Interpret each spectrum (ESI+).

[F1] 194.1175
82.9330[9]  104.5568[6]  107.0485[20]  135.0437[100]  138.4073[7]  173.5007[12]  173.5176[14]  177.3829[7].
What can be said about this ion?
Composition C11H16NO2+; not identified further. Elutes at 51 s.
Peak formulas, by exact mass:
  107.0485 C7H7O+ (loss of C4H9NO)
  135.0437 C8H7O2+ (loss of C3H9N)

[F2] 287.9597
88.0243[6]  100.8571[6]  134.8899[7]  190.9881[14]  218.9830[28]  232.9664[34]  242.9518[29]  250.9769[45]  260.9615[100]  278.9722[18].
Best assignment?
Likely inorganic or metal-containing ion. Elutes at 81 s.

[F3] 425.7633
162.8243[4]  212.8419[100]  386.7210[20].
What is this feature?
Likely inorganic or metal-containing ion. Elutes at 95 s.

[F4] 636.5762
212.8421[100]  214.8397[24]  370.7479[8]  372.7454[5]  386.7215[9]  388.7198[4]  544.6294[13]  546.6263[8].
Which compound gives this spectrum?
Likely inorganic or metal-containing ion. Elutes at 96 s.

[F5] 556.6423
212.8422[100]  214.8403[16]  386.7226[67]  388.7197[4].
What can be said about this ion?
Likely inorganic or metal-containing ion. Elutes at 96 s.

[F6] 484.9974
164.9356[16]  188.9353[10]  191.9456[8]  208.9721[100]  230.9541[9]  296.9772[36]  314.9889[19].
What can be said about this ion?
Ion C19H15Cl2N2O7S+, likely [M+H]+ of C19H14Cl2N2O7S; structure open. Elutes at 99 s.

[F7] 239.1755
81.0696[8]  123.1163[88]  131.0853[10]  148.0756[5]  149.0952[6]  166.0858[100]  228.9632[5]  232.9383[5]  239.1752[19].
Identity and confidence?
Best ion formula, uncertain: C13H23N2O2+. Elutes at 118 s.
Peak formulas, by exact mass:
  81.0696 C6H9+
  123.1163 C9H15+
  131.0853 C10H11+
  149.0952 C10H13O+ (loss of C3H10N2O)
  166.0858 C9H12NO2+ (loss of C4H11N)
  239.1752 C13H23N2O2+ (precursor)
Possible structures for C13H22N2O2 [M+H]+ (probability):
  0.32 1-(2,2,6,6-tetramethylpiperidin-4-yl)pyrrolidine-2,5-dione, CC1(C)CC(N2C(=O)CCC2=O)CC(C)(C)N1
  0.68 none of these

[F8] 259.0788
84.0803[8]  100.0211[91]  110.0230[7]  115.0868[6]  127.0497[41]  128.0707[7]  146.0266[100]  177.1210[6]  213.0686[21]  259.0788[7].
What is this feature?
Fragments with one fitting formula: 127.0497 C5H7N2O2+, 110.0230 C5H4NO2+, 84.0803 C5H10N+. Elutes at 168 s.

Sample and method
Instrument: Orbitrap Fusion
Preparation in this study: Roots ground under dry ice, methanol-chloroform-water extraction, polar phase concentrated 5x; Acquity HSS T3 UPLC, water/acetonitrile with formic acid, Orbitrap Fusion, positive ESI, data-dependent HCD MS2.
Method: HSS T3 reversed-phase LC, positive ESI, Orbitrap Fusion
Run type: pooled QC
Title: Sorghum Root Metabolomics
